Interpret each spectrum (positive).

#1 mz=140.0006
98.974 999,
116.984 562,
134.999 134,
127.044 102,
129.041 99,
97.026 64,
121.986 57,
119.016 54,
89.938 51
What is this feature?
Reads as inorganic or metal-containing ion. Elutes at 3.2 min.

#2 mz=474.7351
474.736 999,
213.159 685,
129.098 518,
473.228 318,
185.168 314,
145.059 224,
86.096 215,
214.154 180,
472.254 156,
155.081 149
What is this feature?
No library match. Formula: undetermined. By mass alone: 86.096 C5H12N+. Elutes at 3.2 min.

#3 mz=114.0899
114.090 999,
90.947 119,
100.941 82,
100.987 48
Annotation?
Ion formula probably C6H12NO+. This scan alone may not settle the call. Elutes at 3.2 min.

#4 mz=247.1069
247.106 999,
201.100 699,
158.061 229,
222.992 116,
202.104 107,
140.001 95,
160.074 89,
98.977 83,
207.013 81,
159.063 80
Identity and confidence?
C13H15N2O3+; most likely C13H14N2O3 as [M+H]+. No structure assigned. Elutes at 3.2 min.

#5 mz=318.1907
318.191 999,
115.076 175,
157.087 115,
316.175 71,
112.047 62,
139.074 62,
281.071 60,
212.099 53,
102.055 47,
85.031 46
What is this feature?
Ion formula probably C15H28NO6+. This spectrum alone may not be enough to confirm it. Elutes at 3.2 min.

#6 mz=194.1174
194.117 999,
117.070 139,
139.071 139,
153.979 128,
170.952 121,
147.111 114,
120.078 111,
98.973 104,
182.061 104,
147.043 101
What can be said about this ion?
Ion formula C11H16NO2+; adduct and structure open. This scan alone may not settle the call. Elutes at 3.2 min.

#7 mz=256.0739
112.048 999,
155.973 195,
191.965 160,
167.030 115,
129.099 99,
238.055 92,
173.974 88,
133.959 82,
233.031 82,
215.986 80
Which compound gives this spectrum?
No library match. Formula: undetermined. By mass alone: 112.048 C4H6N3O+. Elutes at 3.2 min.

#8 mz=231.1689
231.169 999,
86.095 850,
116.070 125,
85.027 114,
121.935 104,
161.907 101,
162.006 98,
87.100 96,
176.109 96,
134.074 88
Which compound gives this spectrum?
C11H23N2O3+; most likely C11H22N2O3 as [M+H]+. No structure assigned. Class: Carboxylic acids and derivatives. Elutes at 3.2 min.
Fragment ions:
  85.027 = C4H5O2+
  86.095 = C5H12N+
  116.070 = C5H10NO2+
  231.169 = precursor

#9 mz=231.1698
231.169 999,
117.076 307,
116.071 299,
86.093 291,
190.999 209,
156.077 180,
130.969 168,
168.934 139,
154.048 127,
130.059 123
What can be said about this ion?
Ion formula C11H23N2O3+; adduct and structure open. This scan alone may not settle the call. Elutes at 3.2 min.

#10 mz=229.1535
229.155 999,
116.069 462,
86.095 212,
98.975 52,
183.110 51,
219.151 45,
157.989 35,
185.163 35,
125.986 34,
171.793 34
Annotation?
C11H21N2O3+; most likely C11H20N2O3 as [M+H]+. No structure assigned. Class: Carboxylic acids and derivatives. Elutes at 3.3 min.
Fragment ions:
  86.095 = C5H12N+
  116.069 = C5H10NO2+
  185.163 = C10H21N2O+ loss of CO2
  229.155 = precursor
Chance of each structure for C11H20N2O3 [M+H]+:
  H-Ile-Pro-OH, CCC(C)C(N)C(=O)N1CCCC1C(=O)O (14%)
  Leucylproline, CC(C)CC(N)C(=O)N1CCCC1C(=O)O (9%)
  not listed (77%)

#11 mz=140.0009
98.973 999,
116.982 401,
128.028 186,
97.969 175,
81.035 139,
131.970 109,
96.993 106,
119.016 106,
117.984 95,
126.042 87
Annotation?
Ion formula C2H6NO4S+; adduct and structure open. This scan alone may not settle the call. Elutes at 3.3 min.

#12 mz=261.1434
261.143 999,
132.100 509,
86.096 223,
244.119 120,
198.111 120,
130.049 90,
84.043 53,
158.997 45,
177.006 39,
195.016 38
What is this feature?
Tentatively 2-[[(4S)-4-amino-4-carboxybutanoyl]amino]hexanoic acid, CCCCC(NC(=O)CCC(N)C(=O)O)C(=O)O or a related isomer (C11H20N2O5, [M+H]+). Class: Carboxylic acids and derivatives. Elutes at 3.3 min.
Fragment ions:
  84.043 = C4H6NO+
  86.096 = C5H12N+
  130.049 = C5H8NO3+
  132.100 = C6H14NO2+
  198.111 = C10H16NO3+ loss of CH5NO2
  261.143 = precursor
Chance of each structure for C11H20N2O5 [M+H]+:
  gamma-Glutamylleucine, CC(C)CC(NC(=O)CCC(N)C(=O)O)C(=O)O (30%)
  gamma-Glu-Ile, CCC(C)C(NC(=O)CCC(N)C(=O)O)C(=O)O (15%)
  2-[[(4S)-4-amino-4-carboxybutanoyl]amino]hexanoic acid, CCCCC(NC(=O)CCC(N)C(=O)O)C(=O)O (8%)
  not listed (47%)

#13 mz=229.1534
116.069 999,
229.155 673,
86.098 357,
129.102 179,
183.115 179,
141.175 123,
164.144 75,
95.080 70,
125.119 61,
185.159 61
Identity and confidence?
C11H21N2O3+; most likely C11H20N2O3 as [M+H]+. No structure assigned. Class: Carboxylic acids and derivatives. Elutes at 3.3 min.
Fragment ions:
  116.069 = C5H10NO2+
  129.102 = C6H13N2O+
  229.155 = precursor
Chance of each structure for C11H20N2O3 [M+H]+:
  H-Ile-Pro-OH, CCC(C)C(N)C(=O)N1CCCC1C(=O)O (25%)
  Leucylproline, CC(C)CC(N)C(=O)N1CCCC1C(=O)O (6%)
  not listed (69%)

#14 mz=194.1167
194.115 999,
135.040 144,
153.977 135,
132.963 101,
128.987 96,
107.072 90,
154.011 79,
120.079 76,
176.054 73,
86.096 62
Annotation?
Ion formula probably C11H16NO2+. Elutes at 3.3 min.

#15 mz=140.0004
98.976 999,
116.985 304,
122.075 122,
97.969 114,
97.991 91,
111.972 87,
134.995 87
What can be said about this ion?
Reads as inorganic or metal-containing ion. Elutes at 3.3 min.

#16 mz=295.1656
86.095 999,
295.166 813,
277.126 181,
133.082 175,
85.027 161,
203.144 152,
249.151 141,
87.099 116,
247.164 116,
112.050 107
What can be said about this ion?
C15H23N2O4+; most likely C15H22N2O4 as [M+H]+. No structure assigned. This scan alone may not settle the call. Elutes at 3.3 min.
Fragment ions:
  85.027 = C4H5O2+
  86.095 = C5H12N+
  295.166 = precursor
Chance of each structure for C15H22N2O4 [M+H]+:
  H-Leu-Tyr-OH, CC(C)CC(N)C(=O)NC(Cc1ccc(O)cc1)C(=O)O (15%)
  Ile-Tyr, CCC(C)C(N)C(=O)NC(Cc1ccc(O)cc1)C(=O)O (5%)
  not listed (80%)

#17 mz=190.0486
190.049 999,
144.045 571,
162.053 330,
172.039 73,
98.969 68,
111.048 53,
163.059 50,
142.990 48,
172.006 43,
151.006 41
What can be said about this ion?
Ion formula C10H8NO3+; adduct and structure open. This scan alone may not settle the call. Elutes at 3.3 min.

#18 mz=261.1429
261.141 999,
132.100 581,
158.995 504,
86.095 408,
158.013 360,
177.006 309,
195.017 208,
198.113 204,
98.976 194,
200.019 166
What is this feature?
Ion formula C11H21N2O5+; adduct and structure open. This scan alone may not settle the call. Elutes at 3.3 min.

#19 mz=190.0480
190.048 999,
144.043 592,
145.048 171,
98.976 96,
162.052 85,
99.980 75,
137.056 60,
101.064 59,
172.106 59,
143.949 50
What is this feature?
C10H8NO3+; most likely C10H7NO3 as [M+H]+. No structure assigned. Elutes at 3.3 min.
Fragment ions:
  144.043 = C9H6NO+ loss of CH2O2
  190.048 = precursor
Chance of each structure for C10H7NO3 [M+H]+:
  Kynurenic acid, O=C(O)c1cc(=O)c2ccccc2[nH]1 (15%)
  8-hydroxy-2-quinolinecarboxylic acid, O=C(O)c1ccc2cccc(O)c2n1 (4%)
  not listed (81%)

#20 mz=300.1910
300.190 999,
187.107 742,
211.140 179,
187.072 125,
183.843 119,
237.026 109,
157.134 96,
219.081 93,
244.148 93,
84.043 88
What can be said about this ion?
Ion formula C14H26N3O4+; adduct and structure open. This scan alone may not settle the call. Elutes at 3.3 min.

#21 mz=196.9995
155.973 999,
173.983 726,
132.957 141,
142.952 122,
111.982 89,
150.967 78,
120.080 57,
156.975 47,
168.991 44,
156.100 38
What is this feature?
Reads as inorganic or metal-containing ion. Elutes at 3.3 min.

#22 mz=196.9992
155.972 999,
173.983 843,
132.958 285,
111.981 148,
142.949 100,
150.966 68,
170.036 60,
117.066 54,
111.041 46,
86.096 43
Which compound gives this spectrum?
Reads as inorganic or metal-containing ion. Elutes at 3.4 min.

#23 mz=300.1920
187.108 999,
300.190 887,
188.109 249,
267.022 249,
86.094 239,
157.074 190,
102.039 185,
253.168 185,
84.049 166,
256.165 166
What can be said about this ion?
Ion formula C14H26N3O4+; adduct and structure open. This scan alone may not settle the call. Elutes at 3.4 min.

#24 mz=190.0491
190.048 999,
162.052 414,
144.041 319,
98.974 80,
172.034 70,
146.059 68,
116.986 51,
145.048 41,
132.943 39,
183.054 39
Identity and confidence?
Ion formula C10H8NO3+; adduct and structure open. This scan alone may not settle the call. Elutes at 3.4 min.

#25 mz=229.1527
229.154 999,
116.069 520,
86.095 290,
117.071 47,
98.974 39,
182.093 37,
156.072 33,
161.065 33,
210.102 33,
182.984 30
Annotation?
C11H21N2O3+; most likely C11H20N2O3 as [M+H]+. No structure assigned. This scan alone may not settle the call. Elutes at 3.4 min.
Fragment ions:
  86.095 = C5H12N+
  116.069 = C5H10NO2+
  229.154 = precursor
Chance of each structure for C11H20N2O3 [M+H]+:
  Leucylproline, CC(C)CC(N)C(=O)N1CCCC1C(=O)O (11%)
  H-Ile-Pro-OH, CCC(C)C(N)C(=O)N1CCCC1C(=O)O (10%)
  not listed (79%)

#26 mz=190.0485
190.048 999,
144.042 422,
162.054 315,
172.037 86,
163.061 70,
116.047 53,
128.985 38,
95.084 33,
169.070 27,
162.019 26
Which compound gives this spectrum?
C10H8NO3+; most likely C10H7NO3 as [M+H]+. No structure assigned. This scan alone may not settle the call. Elutes at 3.4 min.
Fragment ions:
  144.042 = C9H6NO+ loss of CH2O2
  162.054 = C9H8NO2+ loss of CO
  172.037 = C10H6NO2+ loss of H2O
  190.048 = precursor
Chance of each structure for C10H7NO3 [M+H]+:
  Kynurenic acid, O=C(O)c1cc(=O)c2ccccc2[nH]1 (28%)
  8-hydroxy-2-quinolinecarboxylic acid, O=C(O)c1ccc2cccc(O)c2n1 (9%)
  not listed (63%)

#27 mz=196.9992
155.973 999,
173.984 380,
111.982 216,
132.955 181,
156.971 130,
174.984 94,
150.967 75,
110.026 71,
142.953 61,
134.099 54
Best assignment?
Reads as inorganic or metal-containing ion. Elutes at 3.4 min.

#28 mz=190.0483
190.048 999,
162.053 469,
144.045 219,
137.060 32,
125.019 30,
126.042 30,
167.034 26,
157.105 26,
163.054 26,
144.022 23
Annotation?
[M+H]+ of C10H7NO3, probably Kynurenic acid, O=C(O)c1cc(=O)c2ccccc2[nH]1. Class: Quinolines and derivatives. This scan alone may not settle the call. Elutes at 3.4 min.
Fragment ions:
  144.045 = C9H6NO+ loss of CH2O2
  162.053 = C9H8NO2+ loss of CO
  190.048 = precursor
Chance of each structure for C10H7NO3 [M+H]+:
  Kynurenic acid, O=C(O)c1cc(=O)c2ccccc2[nH]1 (73%)
  8-hydroxy-2-quinolinecarboxylic acid, O=C(O)c1ccc2cccc(O)c2n1 (5%)
  not listed (22%)

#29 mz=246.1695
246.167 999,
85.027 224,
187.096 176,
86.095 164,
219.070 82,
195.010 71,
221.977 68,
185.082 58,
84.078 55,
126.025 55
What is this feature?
Ion formula C12H24NO4+; adduct and structure open. This scan alone may not settle the call. Elutes at 3.4 min.

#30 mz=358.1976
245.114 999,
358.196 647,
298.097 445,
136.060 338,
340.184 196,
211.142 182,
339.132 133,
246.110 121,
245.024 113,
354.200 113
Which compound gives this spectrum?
Ion formula probably C16H28N3O6+. This scan alone may not settle the call. Elutes at 3.4 min.
Fragment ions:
  136.060 = C4H10NO4+
  211.142 = C11H19N2O2+
  246.110 = C14H16NO3+
  340.184 = C16H26N3O5+ loss of H2O
  358.196 = precursor
Chance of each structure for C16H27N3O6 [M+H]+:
  Ile-Pro-Glu, CCC(C)C(N)C(=O)N1CCCC1C(=O)NC(CCC(=O)O)C(=O)O (9%)
  Leu-Pro-Glu, CC(C)CC(N)C(=O)N1CCCC1C(=O)NC(CCC(=O)O)C(=O)O (9%)
  Ile-Glu-Pro, CCC(C)C(N)C(=O)NC(CCC(=O)O)C(=O)N1CCCC1C(=O)O (3%)
  not listed (79%)

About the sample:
Species: Mus musculus
MS platform: maXis
Health: autism spectrum disorder model
Dataset: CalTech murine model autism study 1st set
